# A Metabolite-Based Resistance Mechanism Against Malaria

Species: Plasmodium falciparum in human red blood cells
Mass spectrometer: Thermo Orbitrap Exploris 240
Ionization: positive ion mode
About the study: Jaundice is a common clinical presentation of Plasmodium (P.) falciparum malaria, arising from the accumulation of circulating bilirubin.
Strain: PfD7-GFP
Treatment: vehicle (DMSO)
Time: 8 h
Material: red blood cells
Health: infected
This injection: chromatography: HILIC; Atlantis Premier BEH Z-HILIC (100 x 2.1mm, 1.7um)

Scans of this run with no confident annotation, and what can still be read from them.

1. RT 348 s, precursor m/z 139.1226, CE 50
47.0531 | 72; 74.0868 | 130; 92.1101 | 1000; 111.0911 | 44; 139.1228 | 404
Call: Composition C8H15N2+; not identified further. This scan alone may not settle the call. Some main peaks are unassigned, so the spectrum may be mixed. The spectrum may be mixed.

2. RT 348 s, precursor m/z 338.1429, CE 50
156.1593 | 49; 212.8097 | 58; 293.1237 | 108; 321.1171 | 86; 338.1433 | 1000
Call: Composition C12H21N5NaO5+; not identified further. This scan alone may not settle the call.

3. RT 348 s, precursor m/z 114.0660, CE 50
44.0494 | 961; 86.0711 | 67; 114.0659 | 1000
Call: [M+H]+ of C4H7N3O, probably Creatinine, CN1CC(=O)NC1=N.
Possible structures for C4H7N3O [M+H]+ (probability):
Creatinine, CN1CC(=O)NC1=N 85%
not listed 15%
Peak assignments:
44.0494: C2H6N+ loss of C2H2N2O
86.0711: C3H8N3+ loss of CO
114.0659: C4H8N3O+ (precursor)

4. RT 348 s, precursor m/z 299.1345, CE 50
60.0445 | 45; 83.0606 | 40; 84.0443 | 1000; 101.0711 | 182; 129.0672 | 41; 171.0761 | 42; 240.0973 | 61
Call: C12H19N4O5+; most likely C12H18N4O5 as [M+H]+. No structure assigned.
Possible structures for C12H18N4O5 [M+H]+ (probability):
CC(=O)NC(CCC(N)=O)C(=O)NC1CCC(=O)NC1=O (in silico) 16%
CC(=O)NC(CCC(N)=O)C(=O)NC(=O)C1CCC(=O)N1 (in silico) 3%
not listed 81%
Peak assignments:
60.0445: C2H6NO+
83.0606: C4H7N2+
84.0443: C4H6NO+
101.0711: C4H9N2O+ loss of C8H10N2O4
171.0761: C7H11N2O3+ loss of C5H8N2O2
240.0973: C10H14N3O4+ loss of C2H5NO

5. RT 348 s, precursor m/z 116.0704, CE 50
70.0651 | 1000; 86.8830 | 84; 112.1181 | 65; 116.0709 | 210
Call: C5H10NO2+; most likely C5H9NO2 as [M+H]+. No structure assigned.
Possible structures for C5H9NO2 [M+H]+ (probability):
Proline, O=C(O)C1CCCN1 37%
not listed 63%
Peak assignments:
70.0651: C4H8N+ loss of CH2O2
116.0709: C5H10NO2+ (precursor)

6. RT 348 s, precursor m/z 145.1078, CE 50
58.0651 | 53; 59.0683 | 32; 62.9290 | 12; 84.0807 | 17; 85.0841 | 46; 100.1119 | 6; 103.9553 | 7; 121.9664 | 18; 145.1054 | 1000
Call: By mass alone: 100.1119 C6H14N+, 84.0807 C5H10N+, 58.0651 C3H8N+. Commonly read as 84.0807 (lysine or pipecolate immonium), though other structures fit.

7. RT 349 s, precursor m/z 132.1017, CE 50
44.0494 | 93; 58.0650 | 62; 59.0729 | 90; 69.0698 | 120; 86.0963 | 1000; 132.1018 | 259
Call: Likely Leucine, CC(C)CC(N)C(=O)O or a close isomer (C6H13NO2, [M+H]+).
Possible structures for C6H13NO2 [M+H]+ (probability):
Leucine, CC(C)CC(N)C(=O)O 81%
not listed 19%
Peak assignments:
44.0494: C2H6N+ loss of C4H8O2
58.0650: C3H8N+ loss of C3H6O2
69.0698: C5H9+ loss of CH5NO2
86.0963: C5H12N+ loss of CH2O2
132.1018: C6H14NO2+ (precursor)

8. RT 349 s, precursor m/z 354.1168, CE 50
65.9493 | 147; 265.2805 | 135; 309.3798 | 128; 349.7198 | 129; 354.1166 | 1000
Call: Composition C12H21KN5O5+; not identified further. Another ion of the same compound would help confirm this.

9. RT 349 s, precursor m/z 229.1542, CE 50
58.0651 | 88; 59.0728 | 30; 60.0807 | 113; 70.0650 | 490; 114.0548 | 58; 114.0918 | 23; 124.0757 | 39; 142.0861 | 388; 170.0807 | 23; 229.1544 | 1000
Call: [M]+ of C11H21N2O3; best candidate, uncertain: Tmap, CC(C(=O)N1CCCC1C(=O)[O-])[N+](C)(C)C.
Possible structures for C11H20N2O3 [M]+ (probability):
Tmap, CC(C(=O)N1CCCC1C(=O)[O-])[N+](C)(C)C 70%
not listed 30%
Peak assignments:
58.0651: C3H8N+ loss of C8H13NO3
60.0807: C3H10N+ loss of C8H11NO3
70.0650: C4H8N+ loss of C7H13NO3
114.0548: C5H8NO2+ loss of C6H13NO
114.0918: C6H12NO+ loss of C5H9NO2
124.0757: C7H10NO+ loss of C4H11NO2
142.0861: C7H12NO2+ loss of C4H9NO
170.0807: C8H12NO3+ loss of C3H9N
229.1544: C11H21N2O3+ (precursor)

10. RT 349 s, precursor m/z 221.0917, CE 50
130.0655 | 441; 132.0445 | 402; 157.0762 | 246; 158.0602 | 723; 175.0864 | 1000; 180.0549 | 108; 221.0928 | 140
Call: [M+H]+ of C11H12N2O3; best candidate, uncertain: Oxindolylalanine, NC(CC1C(=O)Nc2ccccc21)C(=O)O.
Possible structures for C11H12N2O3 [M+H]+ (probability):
Oxindolylalanine, NC(CC1C(=O)Nc2ccccc21)C(=O)O 64%
O=C(O)C1CC2c3ccccc3NOC2N1 4%
2-(3-amino-2-oxo-3,4-dihydro-1H-quinolin-4-yl)acetic acid, NC1C(=O)Nc2ccccc2C1CC(=O)O 4%
O=C(O)C1CC2(O)c3ccccc3NC2N1 3%
not listed 25%
Peak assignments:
130.0655: C9H8N+ loss of C2H5NO3
132.0445: C8H6NO+ loss of C3H7NO2
157.0762: C10H9N2+ loss of CH2O2 + H2O
158.0602: C10H8NO+ loss of CH5NO2
175.0864: C10H11N2O+ loss of CH2O2
221.0928: C11H13N2O3+ (precursor)

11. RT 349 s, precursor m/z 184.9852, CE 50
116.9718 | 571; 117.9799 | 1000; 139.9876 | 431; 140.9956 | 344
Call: Reads as inorganic or metal-containing ion.

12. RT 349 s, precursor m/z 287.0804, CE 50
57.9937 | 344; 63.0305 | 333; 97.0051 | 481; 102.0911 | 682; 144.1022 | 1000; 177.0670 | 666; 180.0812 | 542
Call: Ion formula probably C9H21O6P2+. This scan alone may not settle the call. Some main peaks are unassigned, so the spectrum may be mixed. The spectrum may be mixed.

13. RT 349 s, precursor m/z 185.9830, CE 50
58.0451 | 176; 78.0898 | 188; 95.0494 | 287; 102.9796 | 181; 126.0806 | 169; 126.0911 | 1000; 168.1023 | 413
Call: Reads as inorganic or metal-containing ion. This scan alone may not settle the call. The spectrum may be mixed.

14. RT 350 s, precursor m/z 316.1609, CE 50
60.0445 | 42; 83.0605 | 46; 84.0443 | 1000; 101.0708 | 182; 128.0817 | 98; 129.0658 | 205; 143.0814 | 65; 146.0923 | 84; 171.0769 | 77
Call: Likely N2-Acetyl-glutaminyl-glutamamide, CC(=O)NC(CCC(N)=O)C(=O)NC(CCC(N)=O)C(N)=O or a close isomer (C12H21N5O5, [M+H]+). Class: Carboxylic acids and derivatives.
Possible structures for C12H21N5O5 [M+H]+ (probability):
N2-Acetyl-glutaminyl-glutamamide, CC(=O)NC(CCC(N)=O)C(=O)NC(CCC(N)=O)C(N)=O 78%
not listed 22%
Peak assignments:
60.0445: C2H6NO+
83.0605: C4H7N2+
84.0443: C4H6NO+
101.0708: C4H9N2O+
128.0817: C5H10N3O+ loss of C7H12N2O4
129.0658: C5H9N2O2+ loss of C7H13N3O3
143.0814: C6H11N2O2+ loss of C6H11N3O3
146.0923: C5H12N3O2+ loss of C7H10N2O3
171.0769: C7H11N2O3+ loss of C5H11N3O2

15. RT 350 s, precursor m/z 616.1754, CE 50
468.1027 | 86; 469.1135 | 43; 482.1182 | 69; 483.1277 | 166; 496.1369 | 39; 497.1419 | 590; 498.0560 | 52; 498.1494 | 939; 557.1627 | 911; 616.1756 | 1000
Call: Ranked ion formulas (unconfirmed): C28H30N3O13+, score 0.08.

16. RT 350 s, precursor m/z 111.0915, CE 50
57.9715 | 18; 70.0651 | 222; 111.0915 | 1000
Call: Composition C6H11N2+; not identified further. This scan alone may not settle the call.
Peak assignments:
70.0651: C4H8N+ loss of C2H3N
111.0915: C6H11N2+ (precursor)
